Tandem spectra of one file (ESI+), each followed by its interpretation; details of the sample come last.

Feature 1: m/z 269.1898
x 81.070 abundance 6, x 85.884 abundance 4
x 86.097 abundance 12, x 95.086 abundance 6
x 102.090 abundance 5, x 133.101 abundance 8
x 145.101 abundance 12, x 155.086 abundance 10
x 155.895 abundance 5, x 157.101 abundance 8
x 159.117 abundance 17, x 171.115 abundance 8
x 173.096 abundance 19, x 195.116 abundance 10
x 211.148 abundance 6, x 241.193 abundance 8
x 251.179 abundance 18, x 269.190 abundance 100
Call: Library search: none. No formula scored well. Neutral losses: H2O to 251.179. Low-mass fragments fit 159.117 C12H15+, 157.101 C12H13+, 155.086 C12H11+, 145.101 C11H13+, 133.101 C10H13+, 95.086 C7H11+, 81.070 C6H9+. RT 179 s.

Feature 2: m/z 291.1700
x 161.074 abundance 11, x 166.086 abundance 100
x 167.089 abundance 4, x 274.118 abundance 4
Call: Ion formula probably C16H23N2O3+. (p = 0.53). RT 180 s.
Fragment ions: 166.086 C9H12NO2+

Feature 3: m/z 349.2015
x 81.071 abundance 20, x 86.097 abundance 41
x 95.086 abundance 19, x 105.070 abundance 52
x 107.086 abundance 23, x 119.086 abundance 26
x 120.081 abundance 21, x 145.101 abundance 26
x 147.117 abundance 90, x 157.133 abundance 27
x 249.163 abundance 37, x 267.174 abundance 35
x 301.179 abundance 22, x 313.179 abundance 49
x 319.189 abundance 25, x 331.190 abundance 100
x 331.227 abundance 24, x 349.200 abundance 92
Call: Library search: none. No formula scored well. Low-mass fragments fit 157.133 C8H17N2O+, 147.117 C11H15+, 145.101 C11H13+, 120.081 C8H10N+, 119.086 C9H11+, 107.086 C8H11+, 105.070 C8H9+, 95.086 C7H11+, 86.097 C5H12N+, 81.071 C6H9+. Commonly read as 120.081 (phenylalanine immonium), 86.097 (leucine or isoleucine immonium), though other structures fit. RT 181 s.

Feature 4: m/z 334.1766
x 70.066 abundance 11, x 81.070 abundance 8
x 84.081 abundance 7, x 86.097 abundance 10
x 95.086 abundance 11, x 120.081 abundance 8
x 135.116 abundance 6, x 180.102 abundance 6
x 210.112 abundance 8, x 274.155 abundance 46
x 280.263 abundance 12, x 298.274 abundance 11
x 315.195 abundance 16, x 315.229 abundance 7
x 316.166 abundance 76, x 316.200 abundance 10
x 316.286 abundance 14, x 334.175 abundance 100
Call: Ion formula probably C17H24N3O4+. (p = 0.54). RT 182 s.
Fragment ions: 70.066 C4H8N+; 81.070 C6H9+; 84.081 C5H10N+; 86.097 C5H12N+; 95.086 C7H11+; 120.081 C8H10N+; 135.116 C10H15+; 180.102 C10H14NO2+; 274.155 C15H20N3O2+ loss of C2H4O2; 316.166 C17H22N3O3+ loss of H2O; 334.175 C17H24N3O4+ (precursor)

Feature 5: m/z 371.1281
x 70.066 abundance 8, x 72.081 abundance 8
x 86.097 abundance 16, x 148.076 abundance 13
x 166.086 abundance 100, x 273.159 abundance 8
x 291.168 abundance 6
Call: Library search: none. Formula candidates: C18H25Cl2N2O2+, score 0.10. Low-mass fragments fit 86.097 C5H12N+, 72.081 C4H10N+, 70.066 C4H8N+. Commonly read as 86.097 (leucine or isoleucine immonium), though other structures fit. RT 182 s.

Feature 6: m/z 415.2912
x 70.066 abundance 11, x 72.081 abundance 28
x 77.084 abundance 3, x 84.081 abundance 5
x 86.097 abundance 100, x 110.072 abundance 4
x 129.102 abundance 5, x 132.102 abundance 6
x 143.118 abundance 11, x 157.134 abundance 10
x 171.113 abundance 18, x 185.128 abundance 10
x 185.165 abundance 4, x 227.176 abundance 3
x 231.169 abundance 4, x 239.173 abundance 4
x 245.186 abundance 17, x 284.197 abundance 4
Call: [M+H]+ of C20H38N4O5; a weak lead is CC(C)CC(NC(=O)C(CC(C)C)NC(=O)C(NC(=O)C(C)N)C(C)C)C(=O)O or something close to it. (p = 0.51). RT 182 s.
Fragment ions: 70.066 C4H8N+; 72.081 C4H10N+; 84.081 C5H10N+; 86.097 C5H12N+; 129.102 C6H13N2O+; 132.102 C6H14NO2+; 143.118 C7H15N2O+; 157.134 C8H17N2O+; 171.113 C8H15N2O2+; 185.128 C9H17N2O2+; 185.165 C10H21N2O+; 245.186 C12H25N2O3+; 284.197 C14H26N3O3+

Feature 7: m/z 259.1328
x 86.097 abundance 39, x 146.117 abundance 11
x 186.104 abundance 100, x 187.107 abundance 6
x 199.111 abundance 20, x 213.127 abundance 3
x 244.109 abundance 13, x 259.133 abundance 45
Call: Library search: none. No formula scored well. Neutral losses: C2H4O2 to 199.111. Low-mass fragments fit 86.097 C5H12N+. Commonly read as 86.097 (leucine or isoleucine immonium), though other structures fit. RT 183 s.

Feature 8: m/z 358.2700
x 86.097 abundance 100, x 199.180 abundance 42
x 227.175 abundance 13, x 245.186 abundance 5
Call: C18H36N3O4+; most likely C18H35N3O4 as [M+H]+. No structure assigned. (p = 0.99). RT 184 s.
Fragment ions: 86.097 C5H12N+; 199.180 C11H23N2O+; 227.175 C12H23N2O2+; 245.186 C12H25N2O3+
Structure candidates for C18H35N3O4 [M+H]+, most likely first: Leu-leu-leu, CC(C)CC(N)C(=O)NC(CC(C)C)C(=O)NC(CC(C)C)C(=O)O 0.15; Ile-Ile-Ile, CCC(C)C(N)C(=O)NC(C(=O)NC(C(=O)O)C(C)CC)C(C)CC 0.04; not listed 0.81

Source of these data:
Organism or sample type: Rattus norvegicus
Acquired on: Q Exactive
Strain: Sprague Dawley
Method: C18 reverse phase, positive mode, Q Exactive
Material: feces
Extract: methanol-water methanol-water (1:1)
Latitude and longitude as deposited: 42.06 N, 87.67 W
Treatment: prebiotic diet (GOS and polydextrose)
Time: time point 3
Sleep: sleep deprivation
Title: ONR Primary - Stool and Plasma
Accession: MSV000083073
